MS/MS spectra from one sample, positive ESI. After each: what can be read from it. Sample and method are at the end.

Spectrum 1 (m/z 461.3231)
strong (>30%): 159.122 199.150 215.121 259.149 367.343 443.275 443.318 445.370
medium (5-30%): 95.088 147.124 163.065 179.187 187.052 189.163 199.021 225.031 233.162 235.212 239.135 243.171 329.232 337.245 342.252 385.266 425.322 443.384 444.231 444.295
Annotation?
Best ion formula, uncertain: C28H45O5+. This scan alone may not settle the call. Much of the strong signal is not assigned to this ion. RT 7.6 min.

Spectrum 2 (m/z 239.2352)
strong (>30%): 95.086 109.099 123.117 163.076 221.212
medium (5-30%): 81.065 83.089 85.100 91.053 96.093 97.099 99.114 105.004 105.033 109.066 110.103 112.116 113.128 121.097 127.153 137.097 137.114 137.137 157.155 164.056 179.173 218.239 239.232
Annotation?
Ion formula C16H31O+; adduct and structure open. This scan alone may not settle the call. Much of the strong signal is not assigned to this ion. RT 7.6 min.

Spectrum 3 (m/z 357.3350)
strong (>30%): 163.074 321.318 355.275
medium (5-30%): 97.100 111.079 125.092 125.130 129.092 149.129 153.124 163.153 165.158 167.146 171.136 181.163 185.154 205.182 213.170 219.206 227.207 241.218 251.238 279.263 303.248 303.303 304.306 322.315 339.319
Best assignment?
Best ion formula, uncertain: C22H45O3+. Much of the strong signal is not assigned to this ion. RT 7.6 min.

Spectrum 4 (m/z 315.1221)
strong (>30%): 149.061 [C9H9O2+]
medium (5-30%): 97.099 [C7H13+] 99.050 105.035 111.079 [C7H11O+] 121.106 150.060 189.097 297.262
weak (<5%): 143.107 149.006 163.151 185.163 297.362 298.285
Identity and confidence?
[M+H]+ of C18H18O5, probably Diethylene glycol dibenzoate, O=C(OCCOCCOC(=O)c1ccccc1)c1ccccc1. Confidence 0.72. RT 7.7 min.
Chance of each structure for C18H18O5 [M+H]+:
  Diethylene glycol dibenzoate, O=C(OCCOCCOC(=O)c1ccccc1)c1ccccc1 72%
  other 28%

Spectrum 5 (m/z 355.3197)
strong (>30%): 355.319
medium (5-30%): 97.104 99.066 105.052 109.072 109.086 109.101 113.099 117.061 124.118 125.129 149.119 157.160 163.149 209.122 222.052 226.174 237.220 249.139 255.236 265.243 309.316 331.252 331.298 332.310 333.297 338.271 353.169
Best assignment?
Best ion formula, uncertain: C22H43O3+. RT 7.7 min.

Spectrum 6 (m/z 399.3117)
strong (>30%): 97.066 [C6H9O+] 125.060 [C7H9O2+] 143.068 239.236 [C16H31O+] 381.301 [C23H41O4+ (H2O lost)]
medium (5-30%): 83.046 95.081 97.100 [C7H13+] 98.065 100.071 109.104 115.079 126.067 127.066 127.150 137.119 144.067 161.082 [C7H13O4+] 165.174 217.088 230.204 239.182 240.225 257.242 299.135 382.289 397.296 397.339
What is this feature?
Best ion formula, uncertain: C23H43O5+. This scan alone may not settle the call. Confidence 0.73. RT 7.7 min.

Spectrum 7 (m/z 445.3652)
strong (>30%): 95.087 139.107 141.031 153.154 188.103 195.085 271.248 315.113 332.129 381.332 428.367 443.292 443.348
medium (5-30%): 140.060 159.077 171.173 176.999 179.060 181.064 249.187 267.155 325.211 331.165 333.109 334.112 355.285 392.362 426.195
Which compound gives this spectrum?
Best ion formula, uncertain: C29H49O3+. Much of the strong signal is not assigned to this ion. RT 7.8 min.

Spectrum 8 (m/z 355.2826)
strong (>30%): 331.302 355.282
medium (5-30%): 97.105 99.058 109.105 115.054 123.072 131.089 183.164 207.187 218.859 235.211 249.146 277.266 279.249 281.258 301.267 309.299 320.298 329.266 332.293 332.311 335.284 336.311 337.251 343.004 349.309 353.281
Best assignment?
Best ion formula, uncertain: C21H39O4+. This scan alone may not settle the call. Much of the strong signal is not assigned to this ion. RT 7.8 min.

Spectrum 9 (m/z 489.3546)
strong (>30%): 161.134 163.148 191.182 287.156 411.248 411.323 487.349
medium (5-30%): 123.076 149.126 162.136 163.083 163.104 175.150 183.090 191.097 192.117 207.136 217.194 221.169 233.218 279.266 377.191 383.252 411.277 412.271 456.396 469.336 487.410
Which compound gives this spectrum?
Best ion formula, uncertain: C30H49O5+. Much of the strong signal is not assigned to this ion. RT 7.8 min.

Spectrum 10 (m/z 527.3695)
strong (>30%): 161.126 175.149 [C13H19+] 187.147 [C14H19+] 199.151 201.164 [C15H21+] 233.190 [C16H25O+] 269.226 [C20H29+] 329.240 357.240 [C23H33O3+] 449.340 [C31H45O2+ (C2H6O3 lost)] 450.346 467.275 467.350 [C31H47O3+ (C2H4O2 lost)]
medium (5-30%): 95.082 123.115 [C9H15+] 137.095 [C9H13O+] 151.117 157.097 171.117 [C13H15+] 173.131 [C13H17+] 185.136 188.156 214.175 219.169 270.230 330.244 407.327 [C29H43O+] 468.352
Annotation?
Best ion formula, uncertain: C33H51O5+. Confidence 0.83. RT 7.9 min.
Chance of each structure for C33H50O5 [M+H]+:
  COC(=O)C12CCC3(C)C(=CCC4C5(C)CCC(=O)C(C)(C)C5CCC43C)C1CC(C)(C)C(OC(C)=O)C2 19%
  COC(=O)C12CCC3(C)C(=CCC4C5(C)CCC(=O)C(C)(C)C5CCC43C)C1CC(C)(C)CC2OC(C)=O 5%
  other 76%

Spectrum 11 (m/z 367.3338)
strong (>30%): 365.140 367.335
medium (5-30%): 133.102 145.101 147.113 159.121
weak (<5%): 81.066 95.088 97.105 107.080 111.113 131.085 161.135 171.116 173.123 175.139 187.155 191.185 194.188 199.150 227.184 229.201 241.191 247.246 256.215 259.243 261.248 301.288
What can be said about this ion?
Ion formula C27H43+; adduct and structure open. RT 8.0 min.

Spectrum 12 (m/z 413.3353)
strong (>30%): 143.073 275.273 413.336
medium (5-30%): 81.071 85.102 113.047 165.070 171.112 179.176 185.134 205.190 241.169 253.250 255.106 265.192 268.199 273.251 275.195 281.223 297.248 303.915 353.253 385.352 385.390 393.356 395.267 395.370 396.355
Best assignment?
Fragments with one fitting formula: 85.102 C6H13+, 81.071 C6H9+. No formula scored well. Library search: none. RT 8.0 min.

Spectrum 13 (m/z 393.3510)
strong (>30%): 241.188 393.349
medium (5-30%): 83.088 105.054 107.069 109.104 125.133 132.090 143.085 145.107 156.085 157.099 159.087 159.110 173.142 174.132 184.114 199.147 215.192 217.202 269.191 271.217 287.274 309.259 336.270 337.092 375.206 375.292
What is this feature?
Best ion formula, uncertain: C29H45+. This scan alone may not settle the call. Much of the strong signal is not assigned to this ion. RT 8.1 min.

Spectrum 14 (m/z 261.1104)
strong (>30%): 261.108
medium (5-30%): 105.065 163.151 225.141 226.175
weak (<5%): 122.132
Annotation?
Ion formula C13H18NaO4+; adduct and structure open. This ion alone may not settle the call. RT 8.1 min.

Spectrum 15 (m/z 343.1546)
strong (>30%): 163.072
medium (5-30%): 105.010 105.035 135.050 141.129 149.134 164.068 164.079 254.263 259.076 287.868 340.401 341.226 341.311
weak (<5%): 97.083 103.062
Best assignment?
Ion formula C20H23O5+; adduct and structure open. This scan alone may not settle the call. Much of the strong signal is not assigned to this ion. RT 8.2 min.

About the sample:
Organism or sample type: Homo sapiens
Acquired on: maXis
Preparation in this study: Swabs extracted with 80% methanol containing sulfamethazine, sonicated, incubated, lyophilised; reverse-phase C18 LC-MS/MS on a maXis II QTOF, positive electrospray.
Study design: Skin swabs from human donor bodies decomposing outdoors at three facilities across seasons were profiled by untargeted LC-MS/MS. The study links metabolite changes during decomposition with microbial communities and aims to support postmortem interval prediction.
Clinical group: deceased
Extract: 80% methanol
Material: skin swab
Treatment: decomposition of donor body outdoors
Method: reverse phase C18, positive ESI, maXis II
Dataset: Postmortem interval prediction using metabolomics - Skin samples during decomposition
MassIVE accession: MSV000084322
